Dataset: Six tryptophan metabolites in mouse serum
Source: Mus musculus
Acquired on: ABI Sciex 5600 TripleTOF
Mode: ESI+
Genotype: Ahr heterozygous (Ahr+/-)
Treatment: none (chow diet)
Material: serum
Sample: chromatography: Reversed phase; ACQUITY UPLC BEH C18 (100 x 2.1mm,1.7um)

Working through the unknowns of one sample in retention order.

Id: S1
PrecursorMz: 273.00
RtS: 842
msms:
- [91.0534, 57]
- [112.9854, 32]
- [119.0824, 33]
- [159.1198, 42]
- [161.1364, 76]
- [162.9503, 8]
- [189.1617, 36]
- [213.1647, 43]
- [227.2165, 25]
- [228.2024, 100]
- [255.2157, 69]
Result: Likely inorganic or metal-containing ion. This scan alone may not settle the call. Confidence 0.78.

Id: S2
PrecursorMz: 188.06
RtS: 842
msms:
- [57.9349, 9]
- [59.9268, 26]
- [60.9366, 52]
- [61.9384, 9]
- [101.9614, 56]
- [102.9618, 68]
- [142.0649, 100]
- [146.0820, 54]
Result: Likely inorganic or metal-containing ion. This scan alone may not settle the call. Confidence 0.78.

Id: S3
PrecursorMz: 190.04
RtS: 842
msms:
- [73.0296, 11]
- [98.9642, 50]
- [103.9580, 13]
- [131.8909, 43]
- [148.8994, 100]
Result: Likely inorganic or metal-containing ion. This scan alone may not settle the call. Confidence 0.78.

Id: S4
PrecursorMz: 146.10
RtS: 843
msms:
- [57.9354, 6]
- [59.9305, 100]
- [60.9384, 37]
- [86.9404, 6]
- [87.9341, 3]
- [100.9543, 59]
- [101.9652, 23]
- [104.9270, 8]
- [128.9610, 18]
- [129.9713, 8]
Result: Likely inorganic or metal-containing ion. Confidence 0.80.

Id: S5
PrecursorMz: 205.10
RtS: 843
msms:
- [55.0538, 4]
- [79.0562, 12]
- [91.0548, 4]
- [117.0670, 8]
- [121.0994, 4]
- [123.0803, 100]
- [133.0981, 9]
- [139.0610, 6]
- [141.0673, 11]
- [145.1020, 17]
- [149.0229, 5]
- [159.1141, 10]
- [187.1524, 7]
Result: No formula scored well. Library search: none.

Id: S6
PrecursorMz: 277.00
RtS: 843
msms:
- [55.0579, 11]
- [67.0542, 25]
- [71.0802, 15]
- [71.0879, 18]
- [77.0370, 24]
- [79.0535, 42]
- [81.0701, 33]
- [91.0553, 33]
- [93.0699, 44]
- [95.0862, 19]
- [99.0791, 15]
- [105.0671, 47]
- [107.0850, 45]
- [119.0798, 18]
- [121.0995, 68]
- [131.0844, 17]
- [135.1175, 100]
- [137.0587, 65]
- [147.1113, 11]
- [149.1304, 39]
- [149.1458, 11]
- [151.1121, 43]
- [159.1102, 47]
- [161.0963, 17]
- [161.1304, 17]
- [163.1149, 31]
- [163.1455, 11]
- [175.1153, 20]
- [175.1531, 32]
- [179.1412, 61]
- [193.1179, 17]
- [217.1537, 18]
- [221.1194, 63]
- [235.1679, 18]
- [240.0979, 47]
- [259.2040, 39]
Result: Fragments with one fitting formula: 93.0699 C7H9+, 67.0542 C5H7+. No formula scored well. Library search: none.

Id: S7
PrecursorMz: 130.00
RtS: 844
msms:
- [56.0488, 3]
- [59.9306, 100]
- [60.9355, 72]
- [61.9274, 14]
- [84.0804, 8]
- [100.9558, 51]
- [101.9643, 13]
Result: Likely inorganic or metal-containing ion. Confidence 0.80.

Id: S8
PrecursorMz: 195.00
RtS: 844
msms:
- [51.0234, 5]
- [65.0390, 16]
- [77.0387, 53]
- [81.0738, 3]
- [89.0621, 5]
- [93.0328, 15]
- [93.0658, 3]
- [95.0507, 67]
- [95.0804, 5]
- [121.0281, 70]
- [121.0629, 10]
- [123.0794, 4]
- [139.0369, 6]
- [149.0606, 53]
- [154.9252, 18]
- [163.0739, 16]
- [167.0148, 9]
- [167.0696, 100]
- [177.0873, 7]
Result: Fragments with one fitting formula: 121.0281 C7H5O2+. No formula scored well. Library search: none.

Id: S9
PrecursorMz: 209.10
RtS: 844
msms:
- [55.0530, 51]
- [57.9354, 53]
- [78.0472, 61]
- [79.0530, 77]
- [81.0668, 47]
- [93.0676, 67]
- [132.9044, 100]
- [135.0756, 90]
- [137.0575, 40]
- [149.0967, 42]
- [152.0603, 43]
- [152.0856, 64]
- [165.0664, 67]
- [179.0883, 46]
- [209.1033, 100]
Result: Likely inorganic or metal-containing ion. This scan alone may not settle the call. Confidence 0.78.

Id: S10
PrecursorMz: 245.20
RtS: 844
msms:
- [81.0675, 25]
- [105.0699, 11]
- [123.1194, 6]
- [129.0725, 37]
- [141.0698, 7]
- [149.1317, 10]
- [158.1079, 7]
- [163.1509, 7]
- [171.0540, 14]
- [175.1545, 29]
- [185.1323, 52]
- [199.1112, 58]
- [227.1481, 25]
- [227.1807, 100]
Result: Likely inorganic or metal-containing ion. This scan alone may not settle the call. Confidence 0.78.

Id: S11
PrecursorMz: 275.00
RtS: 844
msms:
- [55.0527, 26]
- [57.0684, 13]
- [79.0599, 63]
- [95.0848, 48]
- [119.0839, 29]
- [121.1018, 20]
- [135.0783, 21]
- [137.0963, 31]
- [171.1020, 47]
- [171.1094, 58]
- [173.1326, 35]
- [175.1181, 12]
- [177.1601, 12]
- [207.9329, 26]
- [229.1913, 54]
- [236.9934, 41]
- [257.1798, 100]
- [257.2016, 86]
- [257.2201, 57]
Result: Likely inorganic or metal-containing ion. This scan alone may not settle the call. Confidence 0.78.

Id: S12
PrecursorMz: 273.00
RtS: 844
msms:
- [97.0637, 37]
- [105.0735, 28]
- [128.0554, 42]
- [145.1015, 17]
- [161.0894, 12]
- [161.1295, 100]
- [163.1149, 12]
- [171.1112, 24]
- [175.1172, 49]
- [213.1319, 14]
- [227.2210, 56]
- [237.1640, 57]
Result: Likely inorganic or metal-containing ion. This scan alone may not settle the call. Confidence 0.78.

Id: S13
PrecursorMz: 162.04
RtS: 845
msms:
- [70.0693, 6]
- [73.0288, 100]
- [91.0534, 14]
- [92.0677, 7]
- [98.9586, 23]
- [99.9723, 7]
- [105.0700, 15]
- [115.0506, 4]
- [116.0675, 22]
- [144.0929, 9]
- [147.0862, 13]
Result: Fragments with one fitting formula: 73.0288 C3H5O2+. No formula scored well. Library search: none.

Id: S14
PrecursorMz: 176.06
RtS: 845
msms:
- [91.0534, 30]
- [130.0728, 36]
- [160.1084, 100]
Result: Likely inorganic or metal-containing ion. This scan alone may not settle the call. Confidence 0.78.

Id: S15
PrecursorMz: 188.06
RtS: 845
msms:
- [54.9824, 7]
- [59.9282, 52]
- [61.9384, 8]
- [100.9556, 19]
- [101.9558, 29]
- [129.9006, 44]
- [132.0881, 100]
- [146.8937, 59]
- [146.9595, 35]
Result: Likely inorganic or metal-containing ion. This scan alone may not settle the call. Confidence 0.78.

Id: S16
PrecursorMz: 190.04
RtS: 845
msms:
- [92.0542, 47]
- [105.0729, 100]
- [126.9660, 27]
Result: Likely inorganic or metal-containing ion. This scan alone may not settle the call. Confidence 0.78.
